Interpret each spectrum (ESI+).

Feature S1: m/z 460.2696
64.0001 4
88.9924 5
90.9767 9
91.8888 16
91.8914 5
119.0857 100 C9H11+
120.0889 9
135.0806 29 C9H11O+
179.1265 5
274.7480 5
293.9911 6
320.0188 6
Call: Ion formula probably C26H38NO6+. This scan alone may not settle the call. Retention time: 5.8 min.

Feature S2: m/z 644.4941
87.0440 12 C4H7O2+
89.0597 100 C4H9O2+
89.8939 6
90.9766 13
91.8896 12
94.9594 8
125.8944 7
133.0861 78 C6H13O3+
151.9027 6
153.9961 6
158.9639 12
177.1124 11 C8H17O4+
193.1805 7
226.9514 8
287.0748 8
446.2749 6
557.7028 7
584.1406 7
Call: Likely formula C32H66O11 ([M+NH4]+, ion C32H70NO11+). Class: Organooxygen compounds. This scan alone may not settle the call. Retention time: 5.8 min.
Candidates for C32H66O11 [M+NH4]+, with the chance of each: CCCCCCCCCCCCOCCOCCOCCOCCOCCOCCOCCOCCOCCOCCO (0.30); CC(C)CC(C)CC(CC(C)C)OCCOCCOCCOCCOCCOCCOCCOCCOCCOCCO (0.05); CCCCCCCCCCC(C)OCCOCCOCCOCCOCCOCCOCCOCCOCCOCCO (in silico) (0.03); none of these (0.62)

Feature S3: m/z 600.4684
87.0440 8 C4H7O2+
89.0598 100 C4H9O2+
90.0630 3
133.0862 60 C6H13O3+
134.1276 3
137.1783 3
150.0158 3
177.1122 14 C8H17O4+
252.3160 3
321.9200 4
340.4227 3
433.7911 4
Call: Likely Polidocanol, CCCCCCCCCCCCOCCOCCOCCOCCOCCOCCOCCOCCOCCO or a close isomer (C30H62O10, [M+NH4]+). Class: Organooxygen compounds. Retention time: 5.8 min.
Candidates for C30H62O10 [M+NH4]+, with the chance of each: Polidocanol, CCCCCCCCCCCCOCCOCCOCCOCCOCCOCCOCCOCCOCCO (0.86); none of these (0.14)

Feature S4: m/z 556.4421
80.9480 4
87.0441 6 C4H7O2+
89.0597 100 C4H9O2+
90.0631 5
90.9767 7
133.0862 64 C6H13O3+
134.0897 5
177.1125 12 C8H17O4+
216.9233 4
371.2275 13 C16H35O9+
Call: Likely Octaethylene glycol monododecyl ether, CCCCCCCCCCCCOCCOCCOCCOCCOCCOCCOCCOCCO or a close isomer (C28H58O9, [M+NH4]+). Class: Organooxygen compounds. Retention time: 5.9 min.
Candidates for C28H58O9 [M+NH4]+, with the chance of each: Octaethylene glycol monododecyl ether, CCCCCCCCCCCCOCCOCCOCCOCCOCCOCCOCCOCCO (0.73); none of these (0.27)

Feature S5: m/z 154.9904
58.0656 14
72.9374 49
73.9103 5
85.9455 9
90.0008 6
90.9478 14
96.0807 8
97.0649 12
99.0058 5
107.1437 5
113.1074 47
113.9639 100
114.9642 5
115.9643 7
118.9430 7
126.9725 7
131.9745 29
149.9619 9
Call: Reads as inorganic or metal-containing ion. Retention time: 5.9 min.

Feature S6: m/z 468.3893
89.0597 100
90.0630 3
128.9537 3
133.0862 56
177.1124 13
195.1234 4
239.1490 4
283.1750 44 C12H27O7+
284.1781 6
Call: Likely formula C24H50O7 ([M+NH4]+, ion C24H54NO7+). Class: Organooxygen compounds. Retention time: 5.9 min.
Candidates for C24H50O7 [M+NH4]+, with the chance of each: Hexaethylene glycol monododecyl ether, CCCCCCCCCCCCOCCOCCOCCOCCOCCOCCO (0.38); CCCCCCCCCCC(C)OCCOCCOCCOCCOCCOCCO (in silico) (0.05); none of these (0.57)

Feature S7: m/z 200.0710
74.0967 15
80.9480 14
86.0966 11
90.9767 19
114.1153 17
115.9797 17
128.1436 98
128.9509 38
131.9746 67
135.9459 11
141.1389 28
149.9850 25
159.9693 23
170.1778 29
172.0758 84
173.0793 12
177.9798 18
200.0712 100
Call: Mass differences fit CO to 172.0758. Retention time: 5.9 min.

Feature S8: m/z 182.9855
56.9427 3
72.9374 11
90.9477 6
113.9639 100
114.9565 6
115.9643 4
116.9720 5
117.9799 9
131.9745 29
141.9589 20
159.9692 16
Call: Reads as inorganic or metal-containing ion. Retention time: 5.9 min.

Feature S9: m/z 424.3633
89.0597 100
90.0631 4
90.9767 8
133.0862 65
134.0894 5
151.0964 5 C6H15O4+
177.1125 9
195.1230 4 C8H19O5+
220.9347 3
239.1489 67 C10H23O6+
240.1525 8
Call: Likely Laureth-5, CCCCCCCCCCCCOCCOCCOCCOCCOCCO or a close isomer (C22H46O6, [M+NH4]+). Class: Organooxygen compounds. Retention time: 5.9 min.
Candidates for C22H46O6 [M+NH4]+, with the chance of each: Laureth-5, CCCCCCCCCCCCOCCOCCOCCOCCOCCO (0.49); CCCCCCCCCCC(C)OCCOCCOCCOCCOCCO (0.17); CCCCCCCCCC(CC)OCCOCCOCCOCCOCCO (0.09); CCCCCCCC(CCCC)OCCOCCOCCOCCOCCO (0.04); none of these (0.21)

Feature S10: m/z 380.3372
89.0597 100
90.0630 3
90.9768 9
107.0704 7 C4H11O3+
133.0862 53
151.0969 5 C6H15O4+
177.1123 10
195.1231 89 C8H19O5+
196.1264 13
Call: [M+NH4]+ of C20H42O5; a weak lead is 3,6,9,12-Tetraoxatetracosan-1-ol, CCCCCCCCCCCCOCCOCCOCCOCCO or something close to it. Class: Organooxygen compounds. Retention time: 5.9 min.
Candidates for C20H42O5 [M+NH4]+, with the chance of each: 3,6,9,12-Tetraoxatetracosan-1-ol, CCCCCCCCCCCCOCCOCCOCCOCCO (0.69); 2-[2-[2-(2-dodecan-2-yloxyethoxy)ethoxy]ethoxy]ethanol, CCCCCCCCCCC(C)OCCOCCOCCOCCO (0.09); 2-[2-[2-(2-dodecan-3-yloxyethoxy)ethoxy]ethoxy]ethanol, CCCCCCCCCC(CC)OCCOCCOCCOCCO (0.06); none of these (0.16)

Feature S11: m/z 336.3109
57.0704 4
80.9480 14
89.0597 80
90.0632 6
90.9767 15
133.0861 15
151.0966 100 C6H15O4+
152.1005 4
158.9641 4
200.8638 3
307.0937 3
321.3338 3
Call: Likely Triethylene Glycol Monododecyl Ether, CCCCCCCCCCCCOCCOCCOCCO or a close isomer (C18H38O4, [M+NH4]+). Class: Organooxygen compounds. Retention time: 6.0 min.
Candidates for C18H38O4 [M+NH4]+, with the chance of each: Triethylene Glycol Monododecyl Ether, CCCCCCCCCCCCOCCOCCOCCO (0.77); 2-[2-(2-dodecan-2-yloxyethoxy)ethoxy]ethanol, CCCCCCCCCCC(C)OCCOCCOCCO (0.05); 2-[2-(2-dodecan-3-yloxyethoxy)ethoxy]ethanol, CCCCCCCCCC(CC)OCCOCCOCCO (0.04); none of these (0.14)

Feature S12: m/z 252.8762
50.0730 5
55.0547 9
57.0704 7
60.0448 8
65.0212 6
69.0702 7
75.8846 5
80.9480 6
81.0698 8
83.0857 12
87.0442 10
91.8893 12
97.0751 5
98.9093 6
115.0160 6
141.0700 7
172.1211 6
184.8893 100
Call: Unknown. Retention time: 6.0 min.

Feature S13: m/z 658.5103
53.9157 4
56.9153 4
87.0441 9 C4H7O2+
89.0597 100 C4H9O2+
90.0632 4
133.0862 60 C6H13O3+
134.0894 5
137.0371 4
146.8121 5
159.1591 5
177.1124 11 C8H17O4+
233.7534 5
327.7798 5
392.2486 4
Call: Likely formula C33H68O11 ([M+NH4]+, ion C33H72NO11+). Class: Organooxygen compounds. Retention time: 6.1 min.
Candidates for C33H68O11 [M+NH4]+, with the chance of each: C13-Alcohol-10-ethoxylate, CCCCCCCCCCCCCOCCOCCOCCOCCOCCOCCOCCOCCOCCOCCO (0.23); CCCCCCCCCCCC(C)OCCOCCOCCOCCOCCOCCOCCOCCOCCOCCO (0.20); CC(C)CCCCCCCCCCOCCOCCOCCOCCOCCOCCOCCOCCOCCOCCO (0.05); none of these (0.52)

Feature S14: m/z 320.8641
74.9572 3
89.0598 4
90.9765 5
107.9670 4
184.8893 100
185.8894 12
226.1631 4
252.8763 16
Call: Reads as inorganic or metal-containing ion. Retention time: 6.1 min.

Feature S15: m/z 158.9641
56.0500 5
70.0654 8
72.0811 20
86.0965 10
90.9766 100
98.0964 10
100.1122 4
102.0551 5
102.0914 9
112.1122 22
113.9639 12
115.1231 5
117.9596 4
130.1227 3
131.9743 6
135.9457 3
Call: Reads as inorganic or metal-containing ion. This scan alone may not settle the call. Retention time: 6.2 min.

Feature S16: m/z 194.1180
58.0656 18 C3H8N+
60.0448 11 C2H6NO+
83.9299 10
89.0597 48
93.0700 10 C7H9+
102.9483 9
113.9639 28
126.9720 13
131.9511 12
131.9744 13
133.0863 8
135.0443 38 C8H7O2+
135.1171 97 C10H15+
136.1206 12
149.0598 12 C9H9O2+
149.9616 23
172.9778 15
194.1182 100 precursor
Call: Ion formula probably C11H16NO2+. Retention time: 6.2 min.
Candidates, with the chance of each: (3-carboxyphenyl)methyl-trimethylazanium, C[N+](C)(C)Cc1cccc(C(=O)O)c1 as [M]+ (0.30); (4-carboxyphenyl)methyl-trimethylazanium, C[N+](C)(C)Cc1ccc(C(=O)O)cc1 as [M]+ (0.17); 1,3-Benzodioxolylbutanamine, CCC(N)Cc1ccc2c(c1)OCO2 as [M+H]+ (0.07); none of these (0.46)

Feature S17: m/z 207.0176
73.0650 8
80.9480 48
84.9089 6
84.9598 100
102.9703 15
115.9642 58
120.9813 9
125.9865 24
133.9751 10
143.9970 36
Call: Reads as inorganic or metal-containing ion. Retention time: 6.2 min.

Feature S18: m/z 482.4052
89.0597 100
90.0630 4
90.9766 3
133.0862 52
177.1123 13
239.1491 3
283.1751 43 C12H27O7+
284.1783 6
Call: Likely formula C25H52O7 ([M+NH4]+, ion C25H56NO7+). Class: Organooxygen compounds. Retention time: 6.2 min.
Candidates for C25H52O7 [M+NH4]+, with the chance of each: CCCCCCCCCCCCCOCCOCCOCCOCCOCCOCCO (0.27); CCCCCCCCCCCC(C)OCCOCCOCCOCCOCCOCCO (in silico) (0.08); none of these (0.65)

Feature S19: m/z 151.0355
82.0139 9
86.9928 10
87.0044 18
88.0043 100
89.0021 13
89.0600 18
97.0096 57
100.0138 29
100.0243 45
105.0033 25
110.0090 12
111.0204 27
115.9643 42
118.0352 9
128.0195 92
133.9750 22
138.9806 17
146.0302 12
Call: No confident match or formula. Retention time: 6.2 min.

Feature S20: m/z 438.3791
89.0597 100
90.0631 4
90.9766 5
133.0862 70
134.0896 5
151.0962 5 C6H15O4+
177.1124 9
195.1232 5 C8H19O5+
239.1488 68 C10H23O6+
240.1523 9
Call: Likely formula C23H48O6 ([M+NH4]+, ion C23H52NO6+). Class: Organooxygen compounds. Retention time: 6.3 min.
Candidates for C23H48O6 [M+NH4]+, with the chance of each: 2-[2-[2-[2-(2-tridecoxyethoxy)ethoxy]ethoxy]ethoxy]ethanol, CCCCCCCCCCCCCOCCOCCOCCOCCOCCO (0.20); CCCCCCCCCCCC(C)OCCOCCOCCOCCOCCO (in silico) (0.11); none of these (0.69)

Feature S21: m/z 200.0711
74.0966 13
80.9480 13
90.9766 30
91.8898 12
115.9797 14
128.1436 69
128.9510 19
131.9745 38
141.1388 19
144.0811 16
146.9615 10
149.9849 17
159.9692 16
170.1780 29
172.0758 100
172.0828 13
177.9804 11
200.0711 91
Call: Ion formula probably C12H10NO2+. This spectrum alone may not be enough to confirm it. Some main peaks are unassigned, so the spectrum may be mixed. Retention time: 6.3 min.

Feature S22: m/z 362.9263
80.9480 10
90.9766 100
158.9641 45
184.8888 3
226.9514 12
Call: Probably not a sample metabolite as such: salt cluster ion, C5H5O10Na6+. Retention time: 6.3 min.

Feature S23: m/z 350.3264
89.0597 87
90.0631 3
90.9767 9
133.0864 13
151.0966 100 C6H15O4+
152.1002 5
Call: [M+NH4]+ of C19H40O4; a weak lead is 2-[2-(2-tridecoxyethoxy)ethoxy]ethanol, CCCCCCCCCCCCCOCCOCCOCCO or something close to it. Class: Organooxygen compounds. Retention time: 6.3 min.
Candidates for C19H40O4 [M+NH4]+, with the chance of each: 2-[2-(2-tridecoxyethoxy)ethoxy]ethanol, CCCCCCCCCCCCCOCCOCCOCCO (0.50); 2-[2-(2-tridecan-2-yloxyethoxy)ethoxy]ethanol, CCCCCCCCCCCC(C)OCCOCCOCCO (0.09); none of these (0.41)

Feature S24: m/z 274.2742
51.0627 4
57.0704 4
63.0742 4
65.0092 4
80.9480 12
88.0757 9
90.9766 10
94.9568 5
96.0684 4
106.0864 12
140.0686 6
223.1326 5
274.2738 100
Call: Ion formula probably C16H36NO2+. Retention time: 6.3 min.

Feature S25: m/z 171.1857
72.0447 8
72.0810 7 C4H10N+
86.0965 4
89.0710 11
100.1121 100 C6H14N+
128.1436 11 C8H18N+
130.0614 3
171.1856 6 precursor
Call: Likely formula C10H22N2 ([M+H]+, ion C10H23N2+). Retention time: 6.3 min.

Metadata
Acquired on: Q Exactive
Run details: run type: blank
Study: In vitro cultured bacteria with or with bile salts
